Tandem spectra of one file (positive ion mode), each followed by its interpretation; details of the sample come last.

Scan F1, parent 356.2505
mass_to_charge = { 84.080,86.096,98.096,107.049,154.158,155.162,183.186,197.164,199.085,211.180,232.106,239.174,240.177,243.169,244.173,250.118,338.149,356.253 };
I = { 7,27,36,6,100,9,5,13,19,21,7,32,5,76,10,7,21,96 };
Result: C18H34N3O4+; most likely C18H33N3O4 as [M+H]+. No structure assigned. Retention 5.4 min.
Peak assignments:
  84.080 = C5H10N+
  86.096 = C5H12N+
  98.096 = C6H12N+
  107.049 = C7H7O+
  154.158 = C10H20N+
  183.186 = C11H23N2+
  197.164 = C11H21N2O+
  211.180 = C12H23N2O+
  239.174 = C13H23N2O2+
  243.169 = C12H23N2O3+
  356.253 = C18H34N3O4+ precursor

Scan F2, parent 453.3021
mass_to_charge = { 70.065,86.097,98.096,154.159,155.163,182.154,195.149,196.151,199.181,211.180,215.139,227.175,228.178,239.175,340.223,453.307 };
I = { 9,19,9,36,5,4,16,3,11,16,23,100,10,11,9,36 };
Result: C23H41N4O5+; most likely C23H40N4O5 as [M+H]+. No structure assigned. Retention 5.6 min.
Peak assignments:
  70.065 = C4H8N+
  86.097 = C5H12N+
  98.096 = C6H12N+
  154.159 = C10H20N+
  182.154 = C11H20NO+
  195.149 = C11H19N2O+
  199.181 = C11H23N2O+
  211.180 = C12H23N2O+
  215.139 = C10H19N2O3+
  227.175 = C12H23N2O2+
  239.175 = C13H23N2O2+
  340.223 = C17H30N3O4+
  453.307 = C23H41N4O5+ precursor

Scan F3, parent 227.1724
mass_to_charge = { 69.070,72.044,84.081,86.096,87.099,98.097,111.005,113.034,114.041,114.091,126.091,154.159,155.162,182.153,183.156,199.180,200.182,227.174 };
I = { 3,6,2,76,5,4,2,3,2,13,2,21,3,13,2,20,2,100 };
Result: Tentatively Cyclo(L-leucyl-leucyl), CC(C)CC1NC(=O)C(CC(C)C)NC1=O or a related isomer (C12H22N2O2, [M+H]+). Retention 5.7 min.
Peak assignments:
  69.070 = C5H9+
  72.044 = C3H6NO+
  86.096 = C5H12N+
  98.097 = C6H12N+
  113.034 = C4H5N2O2+
  114.091 = C6H12NO+
  154.159 = C10H20N+ loss of C2H3NO2
  182.153 = C11H20NO+ loss of CH3NO
  199.180 = C11H23N2O+ loss of CO
  227.174 = C12H23N2O2+ precursor
Possible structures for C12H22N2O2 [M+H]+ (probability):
  Cyclo(L-leucyl-leucyl), CC(C)CC1NC(=O)C(CC(C)C)NC1=O: 0.52
  Cyclo-(Leu-Ile), CCC(C)C1N=C(O)C(CC(C)C)N=C1O: 0.04
  not listed: 0.44

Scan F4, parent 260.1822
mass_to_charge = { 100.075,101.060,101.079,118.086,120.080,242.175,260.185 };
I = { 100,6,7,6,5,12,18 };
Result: Ion formula probably C13H26NO4+. Retention 5.7 min.
Peak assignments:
  100.075 = C5H10NO+
  101.060 = C5H9O2+
  118.086 = C5H12NO2+
  120.080 = C8H10N+
  242.175 = C13H24NO3+ loss of H2O
  260.185 = C13H26NO4+ precursor

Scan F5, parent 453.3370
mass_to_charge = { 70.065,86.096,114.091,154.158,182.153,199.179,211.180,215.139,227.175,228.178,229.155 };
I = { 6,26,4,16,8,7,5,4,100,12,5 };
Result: The ion at 227.175 would be the monomer if this is a proton-bound dimer. Small ions: 154.158 C10H20N+, 86.096 C5H12N+, 70.065 C4H8N+. Commonly read as 86.096 (leucine or isoleucine immonium), though other structures fit. Retention 5.9 min.

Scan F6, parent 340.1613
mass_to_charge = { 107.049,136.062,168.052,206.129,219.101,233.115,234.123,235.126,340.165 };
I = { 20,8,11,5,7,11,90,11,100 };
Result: Unassigned. Retention 5.9 min.

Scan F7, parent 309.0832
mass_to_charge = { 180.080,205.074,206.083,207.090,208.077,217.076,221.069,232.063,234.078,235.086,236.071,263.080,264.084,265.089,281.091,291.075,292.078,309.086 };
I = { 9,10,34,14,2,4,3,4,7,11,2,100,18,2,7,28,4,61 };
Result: [M+H]+ of C17H12N2O4, probably Flazin, O=C(O)c1cc2c([nH]c3ccccc32)c(-c2ccc(CO)o2)n1. Retention 6.4 min.
Peak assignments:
  180.080 = C13H10N+
  205.074 = C14H9N2+
  207.090 = C14H11N2+
  235.086 = C15H11N2O+ loss of C2H2O3
  263.080 = C16H11N2O2+ loss of CH2O2
  281.091 = C16H13N2O3+ loss of CO
  291.075 = C17H11N2O3+ loss of H2O
  309.086 = C17H13N2O4+ precursor
Possible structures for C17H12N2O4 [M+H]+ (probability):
  Flazin, O=C(O)c1cc2c([nH]c3ccccc32)c(-c2ccc(CO)o2)n1: 0.81
  not listed: 0.19

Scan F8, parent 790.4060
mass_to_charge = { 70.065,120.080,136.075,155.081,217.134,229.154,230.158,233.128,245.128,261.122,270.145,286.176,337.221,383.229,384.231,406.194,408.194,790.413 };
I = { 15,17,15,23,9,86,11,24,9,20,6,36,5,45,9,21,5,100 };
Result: [M+H]+ of C41H55N7O9; probably CCC(C)C(NC(=O)C1CCCN1C(=O)CNC(=O)C1CCCN1C(=O)C(Cc1ccccc1)NC(=O)C1CCCN1C(=O)C(N)Cc1ccc(O)cc1)C(=O)O or a near isomer. Retention 6.5 min.
Peak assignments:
  70.065 = C4H8N+
  120.080 = C8H10N+
  136.075 = C8H10NO+
  155.081 = C7H11N2O2+
  217.134 = C13H17N2O+
  229.154 = C11H21N2O3+
  233.128 = C13H17N2O2+
  245.128 = C14H17N2O2+
  261.122 = C14H17N2O3+
  790.413 = C41H56N7O9+ precursor
Possible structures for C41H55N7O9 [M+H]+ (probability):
  CCC(C)C(NC(=O)C1CCCN1C(=O)CNC(=O)C1CCCN1C(=O)C(Cc1ccccc1)NC(=O)C1CCCN1C(=O)C(N)Cc1ccc(O)cc1)C(=O)O: 0.73
  not listed: 0.27

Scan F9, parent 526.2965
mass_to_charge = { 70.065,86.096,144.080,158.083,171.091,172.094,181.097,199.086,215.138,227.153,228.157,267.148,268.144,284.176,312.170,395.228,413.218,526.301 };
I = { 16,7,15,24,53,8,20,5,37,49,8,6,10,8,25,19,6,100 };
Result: Ion formula probably C28H40N5O5+. Retention 6.5 min.
Peak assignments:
  70.065 = C4H8N+
  86.096 = C5H12N+
  144.080 = C10H10N+
  171.091 = C11H11N2+
  181.097 = C9H13N2O2+
  199.086 = C12H11N2O+
  215.138 = C10H19N2O3+
  227.153 = C15H19N2+
  267.148 = C17H19N2O+
  268.144 = C16H18N3O+
  284.176 = C17H22N3O+
  312.170 = C18H22N3O2+
  395.228 = C19H31N4O5+
  526.301 = C28H40N5O5+ precursor
Possible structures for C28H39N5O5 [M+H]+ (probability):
  CC(C)CC1NC(C(=O)NCC(=O)N2CCCC2C(=O)NC(C(=O)O)C(C)C)Cc2c[nH]c3cccc1c23 (in silico): 0.11
  not listed: 0.89

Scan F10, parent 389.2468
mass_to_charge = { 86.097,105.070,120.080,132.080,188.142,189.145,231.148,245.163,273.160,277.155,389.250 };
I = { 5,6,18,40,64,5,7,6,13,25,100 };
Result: Small ions: 105.070 C8H9+, 86.097 C5H12N+. Retention 6.5 min.

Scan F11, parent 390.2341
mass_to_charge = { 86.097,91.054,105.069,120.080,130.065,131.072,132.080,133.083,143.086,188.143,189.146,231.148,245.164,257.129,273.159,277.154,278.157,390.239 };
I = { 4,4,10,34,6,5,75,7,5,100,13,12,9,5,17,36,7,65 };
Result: Ion formula probably C21H32N3O4+. Retention 6.6 min.
Peak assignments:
  86.097 = C5H12N+
  91.054 = C7H7+
  105.069 = C8H9+
  120.080 = C8H10N+
  130.065 = C9H8N+
  132.080 = C9H10N+
  143.086 = C11H11+
  188.143 = C13H18N+
  231.148 = C14H19N2O+
  245.164 = C15H21N2O+
  257.129 = C15H17N2O2+
  273.159 = C16H21N2O2+
  277.154 = C15H21N2O3+
  390.239 = C21H32N3O4+ precursor

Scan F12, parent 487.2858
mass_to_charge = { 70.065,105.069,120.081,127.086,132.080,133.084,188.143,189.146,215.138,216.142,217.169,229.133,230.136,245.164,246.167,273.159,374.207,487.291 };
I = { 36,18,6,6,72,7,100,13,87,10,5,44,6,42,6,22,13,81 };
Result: C26H39N4O5+; most likely C26H38N4O5 as [M+H]+. No structure assigned. Retention 6.6 min.
Peak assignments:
  70.065 = C4H8N+
  105.069 = C8H9+
  120.081 = C8H10N+
  127.086 = C6H11N2O+
  132.080 = C9H10N+
  188.143 = C13H18N+
  215.138 = C10H19N2O3+
  217.169 = C14H21N2+
  229.133 = C14H17N2O+
  245.164 = C15H21N2O+
  273.159 = C16H21N2O2+
  374.207 = C20H28N3O4+
  487.291 = C26H39N4O5+ precursor

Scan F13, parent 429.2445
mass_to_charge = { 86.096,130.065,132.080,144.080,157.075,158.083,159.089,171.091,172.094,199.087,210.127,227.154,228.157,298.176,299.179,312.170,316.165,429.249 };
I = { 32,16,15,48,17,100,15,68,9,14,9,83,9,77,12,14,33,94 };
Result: C23H33N4O4+; most likely C23H32N4O4 as [M+H]+. No structure assigned. Retention 6.8 min.
Peak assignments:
  86.096 = C5H12N+
  130.065 = C9H8N+
  132.080 = C9H10N+
  144.080 = C10H10N+
  157.075 = C10H9N2+
  171.091 = C11H11N2+
  199.087 = C12H11N2O+
  210.127 = C15H16N+
  227.154 = C15H19N2+
  298.176 = C14H24N3O4+
  312.170 = C18H22N3O2+
  316.165 = C17H22N3O3+
  429.249 = C23H33N4O4+ precursor

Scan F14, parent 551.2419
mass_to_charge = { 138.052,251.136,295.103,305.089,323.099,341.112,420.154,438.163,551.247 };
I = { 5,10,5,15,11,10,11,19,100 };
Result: C27H36N4NaO7+; most likely C27H36N4O7 as [M+Na]+. No structure assigned. A better scan would help confirm this. Retention 7.0 min.

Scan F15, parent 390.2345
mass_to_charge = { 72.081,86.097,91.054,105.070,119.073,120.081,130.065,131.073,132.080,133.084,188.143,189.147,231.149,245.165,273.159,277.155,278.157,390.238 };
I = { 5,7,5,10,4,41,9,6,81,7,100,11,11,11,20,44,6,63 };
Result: Ion formula probably C21H32N3O4+. Retention 7.1 min.
Peak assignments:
  72.081 = C4H10N+
  86.097 = C5H12N+
  91.054 = C7H7+
  105.070 = C8H9+
  120.081 = C8H10N+
  130.065 = C9H8N+
  132.080 = C9H10N+
  188.143 = C13H18N+
  231.149 = C14H19N2O+
  245.165 = C15H21N2O+
  273.159 = C16H21N2O2+
  277.155 = C15H21N2O3+
  390.238 = C21H32N3O4+ precursor

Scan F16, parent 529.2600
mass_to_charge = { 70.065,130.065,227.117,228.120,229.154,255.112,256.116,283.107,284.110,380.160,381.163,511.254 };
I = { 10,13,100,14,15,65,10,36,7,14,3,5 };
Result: Ion formula probably C27H37N4O7+. Another ion of the same compound would help confirm this. Retention 7.2 min.
Peak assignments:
  70.065 = C4H8N+
  130.065 = C9H8N+
  227.117 = C14H15N2O+
  229.154 = C11H21N2O3+
  255.112 = C15H15N2O2+
  283.107 = C16H15N2O3+
  380.160 = C21H22N3O4+
  511.254 = C27H35N4O6+ loss of H2O

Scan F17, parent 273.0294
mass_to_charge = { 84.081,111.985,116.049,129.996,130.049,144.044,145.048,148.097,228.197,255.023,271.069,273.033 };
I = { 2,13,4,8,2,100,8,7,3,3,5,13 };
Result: [M+H]+ of C13H8N2O3S, probably Indolokine A5, O=C(O)c1csc(C(=O)c2c[nH]c3ccccc23)n1. Retention 7.2 min.
Peak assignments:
  111.985 = C4H2NOS+
  116.049 = C8H6N+ from *c1c[nH]c2ccccc12
  129.996 = C4H4NO2S+ from *c1nc(C(=O)O)cs1
  144.044 = C9H6NO+ from *C(=O)c1c[nH]c2ccccc12
  273.033 = C13H9N2O3S+ precursor
Possible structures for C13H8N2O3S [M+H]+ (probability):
  Indolokine A5, O=C(O)c1csc(C(=O)c2c[nH]c3ccccc23)n1: 0.74
  1H-indole-3-carbonyl 1,3-thiazole-4-carboxylate, O=C(OC(=O)c1c[nH]c2ccccc12)c1cscn1: 0.03
  not listed: 0.23

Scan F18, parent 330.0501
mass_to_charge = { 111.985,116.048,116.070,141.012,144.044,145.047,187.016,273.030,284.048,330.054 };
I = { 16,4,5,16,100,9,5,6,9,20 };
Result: C15H12N3O4S+; most likely C15H11N3O4S as [M+H]+. No structure assigned. Retention 7.3 min.
Peak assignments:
  111.985 = C4H2NOS+
  141.012 = C5H5N2OS+
  144.044 = C9H6NO+
  187.016 = C6H7N2O3S+
  284.048 = C14H10N3O2S+ loss of CH2O2
  330.054 = C15H12N3O4S+ precursor
Possible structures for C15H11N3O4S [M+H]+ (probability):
  Indolokine A3, O=C(O)CNC(=O)c1csc(C(=O)c2c[nH]c3ccccc23)n1: 0.30
  not listed: 0.70

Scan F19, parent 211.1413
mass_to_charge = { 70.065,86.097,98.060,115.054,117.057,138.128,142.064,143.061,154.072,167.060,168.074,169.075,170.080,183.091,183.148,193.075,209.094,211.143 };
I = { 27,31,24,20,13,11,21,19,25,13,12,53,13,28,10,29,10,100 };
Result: The ion is C11H19N2O2+. Retention 7.5 min.

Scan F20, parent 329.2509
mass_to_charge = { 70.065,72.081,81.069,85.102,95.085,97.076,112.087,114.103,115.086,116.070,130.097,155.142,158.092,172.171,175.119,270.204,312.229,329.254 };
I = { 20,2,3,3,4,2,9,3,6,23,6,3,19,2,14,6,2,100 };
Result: Tentatively C10:0 N-Acyl Arginine, CCCCCCCCCC(=O)NC(CCCNC(=N)N)C(=O)O or a related isomer (C16H32N4O3, [M+H]+). The candidate was generated in silico. Retention 7.5 min.
Peak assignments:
  70.065 = C4H8N+
  72.081 = C4H10N+
  81.069 = C6H9+
  85.102 = C6H13+
  95.085 = C7H11+
  97.076 = C5H9N2+
  112.087 = C5H10N3+
  115.086 = C5H11N2O+
  116.070 = C5H10NO2+
  130.097 = C5H12N3O+
  155.142 = C10H19O+
  158.092 = C6H12N3O2+
  172.171 = C10H22NO+
  175.119 = C6H15N4O2+
  312.229 = C16H30N3O3+ loss of NH3
  329.254 = C16H33N4O3+ precursor
Possible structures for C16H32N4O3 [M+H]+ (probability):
  C10:0 N-Acyl Arginine, CCCCCCCCCC(=O)NC(CCCNC(=N)N)C(=O)O (in silico): 0.80
  not listed: 0.20

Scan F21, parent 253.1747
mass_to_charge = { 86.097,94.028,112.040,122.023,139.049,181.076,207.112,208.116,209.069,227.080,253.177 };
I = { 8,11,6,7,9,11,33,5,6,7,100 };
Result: Small ions: 86.097 C5H12N+. Commonly read as 86.097 (leucine or isoleucine immonium), though other structures fit. Retention 7.7 min.

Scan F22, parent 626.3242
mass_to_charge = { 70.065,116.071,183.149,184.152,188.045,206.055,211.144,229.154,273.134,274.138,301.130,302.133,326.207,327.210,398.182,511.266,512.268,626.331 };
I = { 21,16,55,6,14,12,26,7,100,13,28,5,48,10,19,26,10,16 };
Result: C31H44N7O7+; most likely C31H43N7O7 as [M+H]+. No structure assigned. Retention 7.8 min.
Peak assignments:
  70.065 = C4H8N+
  116.071 = C5H10NO2+
  183.149 = C10H19N2O+
  188.045 = C9H6N3O2+
  206.055 = C9H8N3O3+
  211.144 = C11H19N2O2+
  229.154 = C11H21N2O3+
  398.182 = C20H24N5O4+
  626.331 = C31H44N7O7+ precursor

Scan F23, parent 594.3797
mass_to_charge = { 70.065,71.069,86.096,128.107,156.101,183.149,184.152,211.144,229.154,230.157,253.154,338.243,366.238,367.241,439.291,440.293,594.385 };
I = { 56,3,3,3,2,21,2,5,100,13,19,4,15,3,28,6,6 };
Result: C30H52N5O7+; most likely C30H51N5O7 as [M+H]+. No structure assigned. Retention 7.8 min.
Peak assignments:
  70.065 = C4H8N+
  183.149 = C10H19N2O+
  211.144 = C11H19N2O2+
  229.154 = C11H21N2O3+
  253.154 = C13H21N2O3+
  366.238 = C19H32N3O4+
  439.291 = C22H39N4O5+
  594.385 = C30H52N5O7+ precursor

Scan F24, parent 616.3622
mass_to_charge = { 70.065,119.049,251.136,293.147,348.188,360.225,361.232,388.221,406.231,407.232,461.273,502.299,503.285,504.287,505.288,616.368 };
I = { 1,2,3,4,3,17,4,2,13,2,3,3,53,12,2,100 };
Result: C30H51N5NaO7+; most likely C30H51N5O7 as [M+Na]+. No structure assigned. Another ion of the same compound would help confirm this. Retention 7.9 min.
Peak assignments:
  119.049 = C8H7O+
  616.368 = C30H51N5NaO7+ precursor

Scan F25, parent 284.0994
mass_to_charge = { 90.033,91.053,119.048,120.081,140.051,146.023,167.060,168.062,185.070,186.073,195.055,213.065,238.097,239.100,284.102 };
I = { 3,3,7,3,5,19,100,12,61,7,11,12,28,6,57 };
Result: [M+H]+ of C15H13N3O3; best candidate, uncertain: 2-(9H-pyrido[3,4-b]indole-3-carbonylamino)propanoic acid, CC(NC(=O)c1cc2c(cn1)[nH]c1ccccc12)C(=O)O. Retention 7.9 min.
Peak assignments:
  119.048 = C8H7O+
  140.051 = C10H6N+
  167.060 = C11H7N2+
  185.070 = C11H9N2O+ loss of C4H5NO2
  195.055 = C12H7N2O+ loss of C3H7NO2
  213.065 = C12H9N2O2+ loss of C3H5NO
  238.097 = C14H12N3O+ loss of CH2O2
  284.102 = C15H14N3O3+ precursor
Possible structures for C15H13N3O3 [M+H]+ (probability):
  2-(9H-pyrido[3,4-b]indole-3-carbonylamino)propanoic acid, CC(NC(=O)c1cc2c(cn1)[nH]c1ccccc12)C(=O)O: 0.51
  CC(NC(=O)c1nccc2c1[nH]c1ccccc12)C(=O)O (in silico): 0.08
  not listed: 0.41

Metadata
Source: Burkholderia
Instrument: impact
Sample: extract: ethyl acetate; time: 48 h; medium: LB
Project: Burkholderia trimethoprim LB
